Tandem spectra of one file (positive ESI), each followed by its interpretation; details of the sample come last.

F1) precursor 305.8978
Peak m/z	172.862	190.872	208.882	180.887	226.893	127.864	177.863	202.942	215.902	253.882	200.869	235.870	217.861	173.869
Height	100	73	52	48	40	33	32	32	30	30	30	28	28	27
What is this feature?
Reads as inorganic or metal-containing ion. (p = 0.65). Retention time: 675 s.

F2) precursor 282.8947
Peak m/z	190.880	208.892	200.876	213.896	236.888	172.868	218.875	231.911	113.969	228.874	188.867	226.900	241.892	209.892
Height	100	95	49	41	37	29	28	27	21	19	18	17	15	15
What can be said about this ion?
Reads as inorganic or metal-containing ion. (p = 0.80). Retention time: 747 s.

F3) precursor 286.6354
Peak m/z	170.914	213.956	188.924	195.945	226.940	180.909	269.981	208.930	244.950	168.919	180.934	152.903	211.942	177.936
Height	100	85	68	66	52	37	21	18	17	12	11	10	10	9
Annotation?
Reads as inorganic or metal-containing ion. (p = 0.80). Retention time: 564 s.

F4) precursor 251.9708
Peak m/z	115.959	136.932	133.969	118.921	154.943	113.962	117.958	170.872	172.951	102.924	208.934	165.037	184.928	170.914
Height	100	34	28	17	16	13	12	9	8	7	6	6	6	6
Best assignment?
Reads as inorganic or metal-containing ion. (p = 0.65). Retention time: 549 s.

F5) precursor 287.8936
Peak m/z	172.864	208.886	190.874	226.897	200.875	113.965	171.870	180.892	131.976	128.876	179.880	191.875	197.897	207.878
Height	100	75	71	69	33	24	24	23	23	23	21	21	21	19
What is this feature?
Reads as inorganic or metal-containing ion. (p = 0.65). Retention time: 753 s.

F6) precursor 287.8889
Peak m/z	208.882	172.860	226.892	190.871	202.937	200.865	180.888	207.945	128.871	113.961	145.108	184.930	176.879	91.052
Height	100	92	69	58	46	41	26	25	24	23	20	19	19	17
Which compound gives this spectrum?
Reads as inorganic or metal-containing ion. (p = 0.65). Retention time: 675 s.

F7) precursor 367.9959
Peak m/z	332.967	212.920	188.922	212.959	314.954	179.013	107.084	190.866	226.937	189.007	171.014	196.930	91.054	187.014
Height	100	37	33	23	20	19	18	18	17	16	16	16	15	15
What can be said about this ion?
Reads as inorganic or metal-containing ion. (p = 0.65). Retention time: 559 s.

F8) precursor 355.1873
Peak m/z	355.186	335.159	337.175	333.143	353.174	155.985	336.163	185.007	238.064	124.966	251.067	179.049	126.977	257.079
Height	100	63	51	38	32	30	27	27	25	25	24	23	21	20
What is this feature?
Best ion formula, uncertain: C20H28NaO4+. Some main peaks are unassigned, so the spectrum may be mixed. Retention time: 692 s.

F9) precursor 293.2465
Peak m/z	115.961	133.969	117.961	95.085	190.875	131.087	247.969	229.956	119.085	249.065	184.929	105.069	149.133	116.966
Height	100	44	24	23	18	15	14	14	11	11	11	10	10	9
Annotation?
Best ion formula, uncertain: C19H33O2+. This scan alone may not settle the call. Some main peaks are unassigned, so the spectrum may be mixed. Retention time: 613 s.

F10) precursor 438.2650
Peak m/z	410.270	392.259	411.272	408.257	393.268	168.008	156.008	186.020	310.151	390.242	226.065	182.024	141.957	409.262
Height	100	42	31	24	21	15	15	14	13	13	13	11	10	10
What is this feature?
Mass differences fit CO to 410.270, CH2O2 to 392.259. Retention time: 739 s.

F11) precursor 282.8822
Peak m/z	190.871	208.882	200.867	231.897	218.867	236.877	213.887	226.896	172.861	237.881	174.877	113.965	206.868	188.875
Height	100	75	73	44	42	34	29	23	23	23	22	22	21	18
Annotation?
Reads as inorganic or metal-containing ion. (p = 0.80). Retention time: 597 s.

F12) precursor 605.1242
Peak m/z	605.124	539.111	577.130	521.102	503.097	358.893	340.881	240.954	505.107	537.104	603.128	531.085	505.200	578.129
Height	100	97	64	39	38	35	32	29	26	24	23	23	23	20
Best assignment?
Candidate ion formulas, none certain: C18H31N4O15P2+ (82% of fragment height). Mass differences fit CO to 577.130. Retention time: 587 s.

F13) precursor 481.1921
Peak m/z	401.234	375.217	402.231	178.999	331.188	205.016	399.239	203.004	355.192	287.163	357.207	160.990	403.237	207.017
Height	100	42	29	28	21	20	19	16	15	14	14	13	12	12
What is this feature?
Mass differences fit SO3 to 401.234. Retention time: 596 s.

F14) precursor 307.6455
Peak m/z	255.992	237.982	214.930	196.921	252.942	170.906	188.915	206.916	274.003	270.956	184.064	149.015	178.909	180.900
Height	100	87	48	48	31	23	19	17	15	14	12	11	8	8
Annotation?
Reads as inorganic or metal-containing ion. (p = 0.65). Retention time: 570 s.

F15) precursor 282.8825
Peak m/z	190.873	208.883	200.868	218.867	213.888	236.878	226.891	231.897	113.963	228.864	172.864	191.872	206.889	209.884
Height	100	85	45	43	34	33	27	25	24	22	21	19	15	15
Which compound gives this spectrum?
Reads as inorganic or metal-containing ion. (p = 0.80). Retention time: 702 s.

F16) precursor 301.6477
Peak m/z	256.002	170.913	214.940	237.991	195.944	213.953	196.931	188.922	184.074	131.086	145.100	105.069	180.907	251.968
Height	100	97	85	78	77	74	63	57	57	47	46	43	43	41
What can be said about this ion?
No confident match or formula. Retention time: 552 s.

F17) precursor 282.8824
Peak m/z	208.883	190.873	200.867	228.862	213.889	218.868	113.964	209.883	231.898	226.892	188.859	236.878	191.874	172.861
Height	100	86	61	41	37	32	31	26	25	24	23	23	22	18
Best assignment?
Reads as inorganic or metal-containing ion. (p = 0.80). Retention time: 666 s.

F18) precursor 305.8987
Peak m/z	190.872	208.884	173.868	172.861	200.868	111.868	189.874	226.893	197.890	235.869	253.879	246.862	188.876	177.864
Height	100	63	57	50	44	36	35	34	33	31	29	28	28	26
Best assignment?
Reads as inorganic or metal-containing ion. (p = 0.80). Retention time: 712 s.

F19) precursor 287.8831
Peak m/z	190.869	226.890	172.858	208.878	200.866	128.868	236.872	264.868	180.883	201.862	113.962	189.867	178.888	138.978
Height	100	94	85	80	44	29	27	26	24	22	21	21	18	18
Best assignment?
Reads as inorganic or metal-containing ion. (p = 0.65). Retention time: 706 s.

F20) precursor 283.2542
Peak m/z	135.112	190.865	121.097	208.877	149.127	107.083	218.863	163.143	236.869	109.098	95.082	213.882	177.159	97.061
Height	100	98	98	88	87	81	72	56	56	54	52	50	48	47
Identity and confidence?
No confident match or formula. Retention time: 695 s.

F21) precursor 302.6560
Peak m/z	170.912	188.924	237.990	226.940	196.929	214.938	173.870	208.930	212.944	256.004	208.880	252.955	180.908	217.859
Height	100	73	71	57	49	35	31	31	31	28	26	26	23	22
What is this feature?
Reads as inorganic or metal-containing ion. (p = 0.65). Retention time: 581 s.

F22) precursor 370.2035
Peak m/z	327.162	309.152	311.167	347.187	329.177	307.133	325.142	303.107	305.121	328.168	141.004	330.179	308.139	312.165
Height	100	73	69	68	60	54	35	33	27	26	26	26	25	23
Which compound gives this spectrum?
Candidate ion formulas, none certain: C19H32NO4S+ (45% of fragment height). Retention time: 678 s.

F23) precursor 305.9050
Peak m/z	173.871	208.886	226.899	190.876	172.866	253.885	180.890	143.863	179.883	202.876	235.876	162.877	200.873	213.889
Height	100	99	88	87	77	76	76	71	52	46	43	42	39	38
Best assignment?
Reads as inorganic or metal-containing ion. (p = 0.65). Retention time: 753 s.

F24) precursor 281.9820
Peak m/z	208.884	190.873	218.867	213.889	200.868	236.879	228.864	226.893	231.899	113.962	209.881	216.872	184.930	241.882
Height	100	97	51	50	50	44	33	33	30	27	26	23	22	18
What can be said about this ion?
Reads as inorganic or metal-containing ion. (p = 0.80). Retention time: 629 s.

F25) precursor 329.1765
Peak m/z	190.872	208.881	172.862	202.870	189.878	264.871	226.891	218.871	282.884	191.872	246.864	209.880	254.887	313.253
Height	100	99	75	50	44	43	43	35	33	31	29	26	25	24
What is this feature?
No confident match or formula. Retention time: 682 s.

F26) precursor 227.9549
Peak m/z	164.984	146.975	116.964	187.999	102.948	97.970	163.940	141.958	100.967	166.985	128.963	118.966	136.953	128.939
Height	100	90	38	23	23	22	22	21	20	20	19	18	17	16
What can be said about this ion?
Reads as inorganic or metal-containing ion. (p = 0.65). Retention time: 650 s.

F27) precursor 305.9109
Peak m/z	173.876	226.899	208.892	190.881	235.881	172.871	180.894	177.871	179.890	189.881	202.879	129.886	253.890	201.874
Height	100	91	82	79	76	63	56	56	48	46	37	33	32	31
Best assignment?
Reads as inorganic or metal-containing ion. (p = 0.65). Retention time: 747 s.

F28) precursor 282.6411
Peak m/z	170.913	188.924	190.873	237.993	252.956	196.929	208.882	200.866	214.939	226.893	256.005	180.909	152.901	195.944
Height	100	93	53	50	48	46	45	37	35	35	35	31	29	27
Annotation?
Reads as inorganic or metal-containing ion. (p = 0.65). Retention time: 546 s.

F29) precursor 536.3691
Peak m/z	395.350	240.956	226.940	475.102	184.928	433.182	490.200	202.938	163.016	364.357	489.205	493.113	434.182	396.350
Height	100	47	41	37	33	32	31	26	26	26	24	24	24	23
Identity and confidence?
Best ion formula, uncertain: C27H55NO7P+. Some main peaks are unassigned, so the spectrum may be mixed. Retention time: 618 s.

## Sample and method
Organism or sample type: Homo sapiens
Mass spectrometer: maXis
Method: aqueous extract, maXis
Material: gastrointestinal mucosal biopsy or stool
Data set: Human dataset
